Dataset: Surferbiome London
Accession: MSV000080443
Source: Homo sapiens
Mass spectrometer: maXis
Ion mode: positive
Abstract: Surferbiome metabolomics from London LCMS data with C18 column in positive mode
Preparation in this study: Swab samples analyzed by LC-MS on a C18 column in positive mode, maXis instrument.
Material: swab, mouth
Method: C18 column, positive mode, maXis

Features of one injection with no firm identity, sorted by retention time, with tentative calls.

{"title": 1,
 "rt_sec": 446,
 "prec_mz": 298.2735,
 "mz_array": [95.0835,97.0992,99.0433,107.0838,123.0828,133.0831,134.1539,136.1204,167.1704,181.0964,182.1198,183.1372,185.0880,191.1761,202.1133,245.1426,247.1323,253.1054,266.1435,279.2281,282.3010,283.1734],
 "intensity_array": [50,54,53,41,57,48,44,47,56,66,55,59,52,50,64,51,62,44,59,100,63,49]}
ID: Tentative composition C18H36NO2+. Much of the strong signal is not assigned to this ion.

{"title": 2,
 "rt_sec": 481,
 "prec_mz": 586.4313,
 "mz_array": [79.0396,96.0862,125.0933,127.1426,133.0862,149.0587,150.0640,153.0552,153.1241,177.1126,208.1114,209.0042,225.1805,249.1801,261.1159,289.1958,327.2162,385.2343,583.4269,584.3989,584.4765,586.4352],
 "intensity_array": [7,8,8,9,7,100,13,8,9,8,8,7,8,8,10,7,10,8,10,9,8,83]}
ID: Low-mass fragments fit 133.0862 C6H13O3+, 79.0396 C2H7O3+. Formula: undetermined. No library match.

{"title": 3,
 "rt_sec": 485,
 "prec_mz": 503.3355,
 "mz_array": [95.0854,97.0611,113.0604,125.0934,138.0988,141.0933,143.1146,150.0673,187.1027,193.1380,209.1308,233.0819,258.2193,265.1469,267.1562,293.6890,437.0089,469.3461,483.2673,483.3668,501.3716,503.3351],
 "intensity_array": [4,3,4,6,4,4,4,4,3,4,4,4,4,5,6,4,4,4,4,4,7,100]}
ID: Tentative composition C28H48NaO6+.

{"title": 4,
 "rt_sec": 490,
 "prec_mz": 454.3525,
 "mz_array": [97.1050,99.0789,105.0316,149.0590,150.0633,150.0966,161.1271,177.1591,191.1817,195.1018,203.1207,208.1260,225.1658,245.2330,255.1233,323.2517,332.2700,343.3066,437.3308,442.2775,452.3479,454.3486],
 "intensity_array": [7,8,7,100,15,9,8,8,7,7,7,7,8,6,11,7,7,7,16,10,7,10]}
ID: Tentative composition C26H48NO5+. Estimated probability 0.59.
Annotated peaks: 454.3486 C26H48NO5+ (precursor); 255.1233 C13H19O5+; 195.1018 C11H15O3+; 149.0590 C9H9O2+

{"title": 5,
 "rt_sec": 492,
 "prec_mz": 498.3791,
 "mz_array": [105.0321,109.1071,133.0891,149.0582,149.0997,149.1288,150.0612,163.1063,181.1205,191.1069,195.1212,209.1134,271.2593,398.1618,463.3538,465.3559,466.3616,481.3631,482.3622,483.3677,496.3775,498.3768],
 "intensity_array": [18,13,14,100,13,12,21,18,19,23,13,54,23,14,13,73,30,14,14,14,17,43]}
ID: Tentative composition C28H52NO6+.

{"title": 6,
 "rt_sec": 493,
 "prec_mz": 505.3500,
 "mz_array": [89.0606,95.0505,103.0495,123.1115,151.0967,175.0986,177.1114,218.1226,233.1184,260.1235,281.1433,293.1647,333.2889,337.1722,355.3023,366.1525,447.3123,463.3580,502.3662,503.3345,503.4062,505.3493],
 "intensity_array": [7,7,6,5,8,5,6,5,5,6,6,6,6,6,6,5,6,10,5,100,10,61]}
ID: Tentative composition C28H50NaO6+.

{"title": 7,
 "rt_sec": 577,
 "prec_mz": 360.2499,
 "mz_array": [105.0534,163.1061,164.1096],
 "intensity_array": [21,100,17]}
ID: Candidate ion formulas, none certain: C17H34N3O5+, score 0.78. If right, neutral C17H33N3O5, [M+H]+. If C17H34N3O5+: peaks explained: 163.1061 C6H15N2O3+, 105.0534 C4H9O3+. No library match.
